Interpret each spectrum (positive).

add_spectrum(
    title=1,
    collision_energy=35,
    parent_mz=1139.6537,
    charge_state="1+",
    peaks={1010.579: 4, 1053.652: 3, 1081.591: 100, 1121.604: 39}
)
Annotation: [M+K]+ of C60H92N8O11; a weak lead is Aureobasidin A, CCC(C)C1NC(=O)C2CCCN2C(=O)C(Cc2ccccc2)N(C)C(=O)C(Cc2ccccc2)NC(=O)C(C(C)C)N(C)C(=O)C(C(C)CC)OC(=O)C(C(C)(C)O)N(C)C(=O)C(CC(C)C)NC(=O)C(C(C)C)N(C)C1=O or something close to it. Another ion of the same compound would help confirm this. Confidence 0.51. It comes off at 2888 s.
Peak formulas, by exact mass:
  1081.591 = C58H86KN6O11+ (C2H6N2 lost)

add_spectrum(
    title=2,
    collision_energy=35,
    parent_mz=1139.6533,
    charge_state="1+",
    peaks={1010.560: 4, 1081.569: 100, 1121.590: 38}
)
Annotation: [M+K]+ of C60H92N8O11; probably Aureobasidin A, CCC(C)C1NC(=O)C2CCCN2C(=O)C(Cc2ccccc2)N(C)C(=O)C(Cc2ccccc2)NC(=O)C(C(C)C)N(C)C(=O)C(C(C)CC)OC(=O)C(C(C)(C)O)N(C)C(=O)C(CC(C)C)NC(=O)C(C(C)C)N(C)C1=O or a near isomer. Another ion of the same compound would help confirm this. Confidence 0.78. It comes off at 2890 s.
Peak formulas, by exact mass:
  1081.569 = C56H82KN8O11+ (C4H10 lost)

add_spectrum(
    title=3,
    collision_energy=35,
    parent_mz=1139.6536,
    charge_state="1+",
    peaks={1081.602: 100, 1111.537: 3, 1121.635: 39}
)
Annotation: [M+K]+ of C60H92N8O11; a weak lead is Aureobasidin A, CCC(C)C1NC(=O)C2CCCN2C(=O)C(Cc2ccccc2)N(C)C(=O)C(Cc2ccccc2)NC(=O)C(C(C)C)N(C)C(=O)C(C(C)CC)OC(=O)C(C(C)(C)O)N(C)C(=O)C(CC(C)C)NC(=O)C(C(C)C)N(C)C1=O or something close to it. Another ion of the same compound would help confirm this. Confidence 0.68. It comes off at 2892 s.
Peak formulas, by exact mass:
  1121.635 = C60H90KN8O10+ (H2O lost)

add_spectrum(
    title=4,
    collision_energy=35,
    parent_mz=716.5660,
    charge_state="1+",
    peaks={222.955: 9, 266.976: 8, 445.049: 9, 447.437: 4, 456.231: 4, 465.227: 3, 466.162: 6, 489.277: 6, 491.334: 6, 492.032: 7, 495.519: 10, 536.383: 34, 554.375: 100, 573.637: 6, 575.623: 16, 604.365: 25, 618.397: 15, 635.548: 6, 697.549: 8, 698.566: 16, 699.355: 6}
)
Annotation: Best ion formula, uncertain: C40H78NO9+. A better scan would help confirm this. Much of the strong signal is not assigned to this ion. It comes off at 2896 s.

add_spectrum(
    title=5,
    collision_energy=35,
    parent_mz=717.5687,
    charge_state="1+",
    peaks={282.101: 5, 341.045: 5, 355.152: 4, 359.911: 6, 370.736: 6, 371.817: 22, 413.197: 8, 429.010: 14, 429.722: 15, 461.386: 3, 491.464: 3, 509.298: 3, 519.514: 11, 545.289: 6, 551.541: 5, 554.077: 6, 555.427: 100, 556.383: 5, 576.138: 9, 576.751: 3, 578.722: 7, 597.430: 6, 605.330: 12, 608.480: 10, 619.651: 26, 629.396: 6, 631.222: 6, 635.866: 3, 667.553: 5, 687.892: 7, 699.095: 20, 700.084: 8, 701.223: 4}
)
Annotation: Best ion formula, uncertain: C40H78NO9+. The selected precursor is its M+1 isotope peak. Confidence 0.68. It comes off at 2897 s.

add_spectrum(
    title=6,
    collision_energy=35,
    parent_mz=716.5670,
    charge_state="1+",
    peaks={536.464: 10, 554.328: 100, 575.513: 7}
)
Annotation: Best ion formula, uncertain: C40H78NO9+. A better scan would help confirm this. Much of the strong signal is not assigned to this ion. It comes off at 2898 s.

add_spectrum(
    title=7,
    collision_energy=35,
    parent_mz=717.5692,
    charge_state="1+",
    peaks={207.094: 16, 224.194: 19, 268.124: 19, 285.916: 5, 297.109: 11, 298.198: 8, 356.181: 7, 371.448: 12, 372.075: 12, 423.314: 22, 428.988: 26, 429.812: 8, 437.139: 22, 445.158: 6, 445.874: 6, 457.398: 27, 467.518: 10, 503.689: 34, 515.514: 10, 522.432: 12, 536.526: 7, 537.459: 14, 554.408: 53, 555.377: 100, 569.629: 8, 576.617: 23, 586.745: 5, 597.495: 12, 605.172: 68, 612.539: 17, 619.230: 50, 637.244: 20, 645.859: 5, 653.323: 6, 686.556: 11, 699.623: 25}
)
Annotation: Best ion formula, uncertain: C40H78NO9+. The selected precursor is its M+1 isotope peak. It comes off at 2899 s.

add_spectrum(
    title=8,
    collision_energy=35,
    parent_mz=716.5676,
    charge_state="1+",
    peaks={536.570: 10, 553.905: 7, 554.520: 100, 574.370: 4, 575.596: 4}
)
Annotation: Best ion formula, uncertain: C40H78NO9+. A better scan would help confirm this. It comes off at 2900 s.

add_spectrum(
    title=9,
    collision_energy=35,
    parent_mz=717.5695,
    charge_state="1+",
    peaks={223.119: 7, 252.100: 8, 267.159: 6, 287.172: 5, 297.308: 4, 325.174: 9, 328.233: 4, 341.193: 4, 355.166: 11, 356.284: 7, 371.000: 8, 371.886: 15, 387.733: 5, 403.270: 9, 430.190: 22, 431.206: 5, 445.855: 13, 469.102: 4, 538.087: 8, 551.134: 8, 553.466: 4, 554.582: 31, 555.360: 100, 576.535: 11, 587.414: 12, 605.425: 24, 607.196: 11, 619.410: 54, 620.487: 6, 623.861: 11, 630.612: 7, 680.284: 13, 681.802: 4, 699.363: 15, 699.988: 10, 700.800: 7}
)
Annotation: Best ion formula, uncertain: C40H78NO9+. The selected precursor is its M+1 isotope peak. It comes off at 2900 s.

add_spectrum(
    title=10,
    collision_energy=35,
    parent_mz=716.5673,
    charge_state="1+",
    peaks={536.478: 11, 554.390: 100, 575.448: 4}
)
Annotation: Best ion formula, uncertain: C40H78NO9+. A better scan would help confirm this. Much of the strong signal is not assigned to this ion. It comes off at 2901 s.

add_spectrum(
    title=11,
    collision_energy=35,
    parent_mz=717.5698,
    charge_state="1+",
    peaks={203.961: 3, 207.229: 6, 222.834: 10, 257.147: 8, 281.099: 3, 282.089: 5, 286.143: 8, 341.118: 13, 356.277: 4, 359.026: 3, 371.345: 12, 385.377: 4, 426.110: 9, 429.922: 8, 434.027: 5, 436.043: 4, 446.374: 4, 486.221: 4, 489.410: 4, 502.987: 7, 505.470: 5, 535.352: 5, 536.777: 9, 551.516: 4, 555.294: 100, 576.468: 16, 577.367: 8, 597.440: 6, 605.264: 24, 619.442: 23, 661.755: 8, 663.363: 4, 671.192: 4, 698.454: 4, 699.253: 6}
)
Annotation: Best ion formula, uncertain: C40H78NO9+. The selected precursor is its M+1 isotope peak. It comes off at 2902 s.

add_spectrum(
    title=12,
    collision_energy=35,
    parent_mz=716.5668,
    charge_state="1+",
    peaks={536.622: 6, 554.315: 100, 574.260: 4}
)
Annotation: Best ion formula, uncertain: C40H78NO9+. A better scan would help confirm this. Much of the strong signal is not assigned to this ion. It comes off at 2903 s.

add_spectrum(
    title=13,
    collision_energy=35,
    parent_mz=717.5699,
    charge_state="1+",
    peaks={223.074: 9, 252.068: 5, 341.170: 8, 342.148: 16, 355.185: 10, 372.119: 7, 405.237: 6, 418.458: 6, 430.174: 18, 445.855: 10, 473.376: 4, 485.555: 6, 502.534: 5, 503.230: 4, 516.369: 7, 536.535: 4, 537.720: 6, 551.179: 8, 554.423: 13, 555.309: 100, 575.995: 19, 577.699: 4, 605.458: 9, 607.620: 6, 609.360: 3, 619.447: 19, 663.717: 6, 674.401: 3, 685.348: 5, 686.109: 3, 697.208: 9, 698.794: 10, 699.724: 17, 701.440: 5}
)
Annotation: Best ion formula, uncertain: C40H78NO9+. The selected precursor is its M+1 isotope peak. It comes off at 2904 s.

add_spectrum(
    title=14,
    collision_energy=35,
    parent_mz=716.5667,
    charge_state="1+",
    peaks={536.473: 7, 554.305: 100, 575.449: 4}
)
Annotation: Best ion formula, uncertain: C40H78NO9+. A better scan would help confirm this. Much of the strong signal is not assigned to this ion. It comes off at 2905 s.

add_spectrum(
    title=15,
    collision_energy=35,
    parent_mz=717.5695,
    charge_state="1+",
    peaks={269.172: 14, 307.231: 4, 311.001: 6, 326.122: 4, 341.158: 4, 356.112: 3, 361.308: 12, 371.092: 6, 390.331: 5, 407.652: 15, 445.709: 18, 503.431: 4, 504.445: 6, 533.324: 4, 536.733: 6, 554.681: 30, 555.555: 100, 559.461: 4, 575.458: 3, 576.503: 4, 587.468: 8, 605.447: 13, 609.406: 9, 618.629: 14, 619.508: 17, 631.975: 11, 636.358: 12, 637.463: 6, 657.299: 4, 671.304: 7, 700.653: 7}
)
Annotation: Tentatively the lipid HexCer 34:1;O3 (C40H77NO9, [M+H]+). The selected precursor is its M+1 isotope peak. Confidence 0.65. It comes off at 2906 s.

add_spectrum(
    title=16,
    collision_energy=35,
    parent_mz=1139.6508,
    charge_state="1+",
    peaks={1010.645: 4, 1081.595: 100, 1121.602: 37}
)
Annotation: [M+K]+ of C60H92N8O11; probably Aureobasidin A, CCC(C)C1NC(=O)C2CCCN2C(=O)C(Cc2ccccc2)N(C)C(=O)C(Cc2ccccc2)NC(=O)C(C(C)C)N(C)C(=O)C(C(C)CC)OC(=O)C(C(C)(C)O)N(C)C(=O)C(CC(C)C)NC(=O)C(C(C)C)N(C)C1=O or a near isomer. Another ion of the same compound would help confirm this. Confidence 0.79. It comes off at 2906 s.
Peak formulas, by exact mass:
  1081.595 = C58H86KN6O11+ (C2H6N2 lost)

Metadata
Study organism: Brassica oleracea var. capitata
Mass spectrometer: LTQ-FT (Thermo Fisher Scientific)
This injection: tissue: leaf; cultivar: Teruyoshi; organism: Brassica oleracea var. capitata
Study: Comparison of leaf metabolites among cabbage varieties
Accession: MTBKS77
